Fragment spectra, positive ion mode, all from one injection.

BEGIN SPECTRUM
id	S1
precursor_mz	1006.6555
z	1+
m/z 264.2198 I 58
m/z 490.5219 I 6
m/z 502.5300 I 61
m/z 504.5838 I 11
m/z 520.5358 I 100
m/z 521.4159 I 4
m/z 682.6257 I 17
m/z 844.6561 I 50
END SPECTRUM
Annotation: Composition C52H96NO17+; not identified further. This scan alone may not settle the call. Much of the strong signal is not assigned to this ion. RT 2979 s.

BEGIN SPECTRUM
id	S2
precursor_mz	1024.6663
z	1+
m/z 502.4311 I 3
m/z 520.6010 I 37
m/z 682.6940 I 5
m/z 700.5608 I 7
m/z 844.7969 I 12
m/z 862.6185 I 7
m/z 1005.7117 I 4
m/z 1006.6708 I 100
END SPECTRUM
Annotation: Best ion formula, uncertain: C52H98NO18+. This ion alone may not settle the call. RT 2968 s.

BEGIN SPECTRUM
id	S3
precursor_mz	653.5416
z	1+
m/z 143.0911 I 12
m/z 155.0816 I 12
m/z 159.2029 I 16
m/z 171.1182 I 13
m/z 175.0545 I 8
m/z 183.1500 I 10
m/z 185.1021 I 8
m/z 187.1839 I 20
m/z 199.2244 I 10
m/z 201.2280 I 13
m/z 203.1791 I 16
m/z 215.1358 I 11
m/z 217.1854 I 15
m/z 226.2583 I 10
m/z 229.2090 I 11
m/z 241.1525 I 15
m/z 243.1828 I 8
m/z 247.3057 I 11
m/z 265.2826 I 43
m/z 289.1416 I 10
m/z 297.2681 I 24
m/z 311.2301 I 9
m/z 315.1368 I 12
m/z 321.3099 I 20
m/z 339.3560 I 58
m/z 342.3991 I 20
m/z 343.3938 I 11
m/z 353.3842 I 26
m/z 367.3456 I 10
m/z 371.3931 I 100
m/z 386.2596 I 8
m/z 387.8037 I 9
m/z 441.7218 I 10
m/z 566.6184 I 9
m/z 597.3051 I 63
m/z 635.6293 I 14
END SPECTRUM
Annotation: Composition C43H73O4+; not identified further. This scan alone may not settle the call. Much of the strong signal is not assigned to this ion. RT 2991 s.

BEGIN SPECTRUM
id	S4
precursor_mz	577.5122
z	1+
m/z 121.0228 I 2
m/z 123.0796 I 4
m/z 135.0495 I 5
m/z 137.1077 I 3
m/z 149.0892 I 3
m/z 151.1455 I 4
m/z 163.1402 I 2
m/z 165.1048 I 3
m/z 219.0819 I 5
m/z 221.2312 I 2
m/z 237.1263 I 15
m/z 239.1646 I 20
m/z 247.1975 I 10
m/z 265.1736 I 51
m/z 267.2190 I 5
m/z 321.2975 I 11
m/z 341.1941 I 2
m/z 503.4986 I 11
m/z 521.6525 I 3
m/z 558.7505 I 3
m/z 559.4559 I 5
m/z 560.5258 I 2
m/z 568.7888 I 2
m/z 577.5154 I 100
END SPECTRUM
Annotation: Composition C37H69O4+; not identified further. This scan alone may not settle the call. RT 2990 s.

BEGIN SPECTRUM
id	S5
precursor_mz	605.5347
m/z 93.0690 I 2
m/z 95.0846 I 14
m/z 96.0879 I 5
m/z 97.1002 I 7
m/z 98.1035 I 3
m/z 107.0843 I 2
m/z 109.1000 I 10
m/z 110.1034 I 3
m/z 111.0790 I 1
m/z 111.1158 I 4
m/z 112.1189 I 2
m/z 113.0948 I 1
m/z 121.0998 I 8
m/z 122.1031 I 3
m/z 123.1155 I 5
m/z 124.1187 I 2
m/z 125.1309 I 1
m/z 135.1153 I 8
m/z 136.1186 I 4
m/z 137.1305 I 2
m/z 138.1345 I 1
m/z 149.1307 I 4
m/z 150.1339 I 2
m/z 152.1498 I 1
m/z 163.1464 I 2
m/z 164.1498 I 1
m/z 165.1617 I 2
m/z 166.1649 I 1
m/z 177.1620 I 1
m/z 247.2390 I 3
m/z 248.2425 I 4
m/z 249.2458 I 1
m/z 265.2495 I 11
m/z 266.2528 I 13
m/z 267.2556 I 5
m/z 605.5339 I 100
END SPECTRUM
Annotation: Small ions: 165.1617 C12H21+, 163.1464 C12H19+, 149.1307 C11H17+, 135.1153 C10H15+, 125.1309 C9H17+, 123.1155 C9H15+, 121.0998 C9H13+, 113.0948 C7H13O+, 111.1158 C8H15+, 111.0790 C7H11O+, 109.1000 C8H13+, 107.0843 C8H11+, 97.1002 C7H13+, 95.0846 C7H11+, 93.0690 C7H9+. RT 2981 s.

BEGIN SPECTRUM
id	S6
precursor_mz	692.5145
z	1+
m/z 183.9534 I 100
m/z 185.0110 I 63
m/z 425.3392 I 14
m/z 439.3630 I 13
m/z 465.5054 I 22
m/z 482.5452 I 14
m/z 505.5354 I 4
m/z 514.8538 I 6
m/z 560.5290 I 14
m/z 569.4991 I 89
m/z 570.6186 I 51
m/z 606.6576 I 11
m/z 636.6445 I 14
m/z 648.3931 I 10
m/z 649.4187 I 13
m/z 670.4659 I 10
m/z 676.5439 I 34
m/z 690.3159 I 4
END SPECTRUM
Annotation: Reads as inorganic or metal-containing ion. RT 2976 s.

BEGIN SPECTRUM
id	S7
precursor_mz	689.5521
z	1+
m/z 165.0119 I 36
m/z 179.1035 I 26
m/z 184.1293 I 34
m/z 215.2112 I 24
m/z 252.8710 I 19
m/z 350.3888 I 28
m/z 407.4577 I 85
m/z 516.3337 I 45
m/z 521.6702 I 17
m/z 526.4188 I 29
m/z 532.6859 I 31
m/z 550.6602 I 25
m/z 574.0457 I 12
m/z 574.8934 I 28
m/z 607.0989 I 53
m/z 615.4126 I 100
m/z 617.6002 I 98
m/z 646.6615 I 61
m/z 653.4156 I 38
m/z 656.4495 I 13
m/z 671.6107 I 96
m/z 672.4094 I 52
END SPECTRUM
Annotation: Best ion formula, uncertain: C38H78N2O6P+. RT 2968 s.

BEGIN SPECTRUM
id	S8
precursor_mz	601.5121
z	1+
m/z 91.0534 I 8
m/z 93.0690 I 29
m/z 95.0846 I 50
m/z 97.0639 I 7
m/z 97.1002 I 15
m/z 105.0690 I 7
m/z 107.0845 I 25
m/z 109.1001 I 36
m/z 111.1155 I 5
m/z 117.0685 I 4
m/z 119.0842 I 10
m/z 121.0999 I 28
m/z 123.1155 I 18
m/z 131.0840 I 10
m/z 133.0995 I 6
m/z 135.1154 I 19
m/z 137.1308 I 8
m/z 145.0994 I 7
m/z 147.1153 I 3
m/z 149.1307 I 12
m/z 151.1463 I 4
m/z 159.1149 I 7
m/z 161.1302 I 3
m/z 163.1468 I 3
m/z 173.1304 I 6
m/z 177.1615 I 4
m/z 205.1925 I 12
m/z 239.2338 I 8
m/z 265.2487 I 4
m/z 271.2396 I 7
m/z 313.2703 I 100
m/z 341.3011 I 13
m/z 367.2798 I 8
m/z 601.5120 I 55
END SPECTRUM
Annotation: Best ion formula, uncertain: C39H69O4+. RT 2951 s.
Peak assignments: 91.0534 = C7H7+ | 93.0690 = C7H9+ | 95.0846 = C7H11+ | 97.0639 = C6H9O+ | 97.1002 = C7H13+ | 105.0690 = C8H9+ | 107.0845 = C8H11+ | 109.1001 = C8H13+ | 111.1155 = C8H15+ | 117.0685 = C9H9+ | 119.0842 = C9H11+ | 121.0999 = C9H13+ | 123.1155 = C9H15+ | 131.0840 = C10H11+ | 133.0995 = C10H13+ | 135.1154 = C10H15+ | 137.1308 = C10H17+ | 145.0994 = C11H13+ | 149.1307 = C11H17+ | 159.1149 = C12H15+ | 173.1304 = C13H17+ | 205.1925 = C15H25+ | 239.2338 = C16H31O+ | 271.2396 = C20H31+ | 313.2703 = C19H37O3+ | 341.3011 = C21H41O3+ | 367.2798 = C22H39O4+ | 601.5120 = C39H69O4+ (precursor)

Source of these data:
Species: Homo sapiens
Mass spectrometer: LTQ Orbitrap Velos
Preparation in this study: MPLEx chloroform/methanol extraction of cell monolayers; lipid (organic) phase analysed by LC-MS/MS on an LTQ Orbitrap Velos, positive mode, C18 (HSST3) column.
Material: cultured lung cells, lipid extract
Treatment: pandemic H1N1 influenza virus (Cal04)
Time: 12 h
Method: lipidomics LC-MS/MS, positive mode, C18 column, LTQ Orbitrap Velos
Strain: Calu-3
Extract: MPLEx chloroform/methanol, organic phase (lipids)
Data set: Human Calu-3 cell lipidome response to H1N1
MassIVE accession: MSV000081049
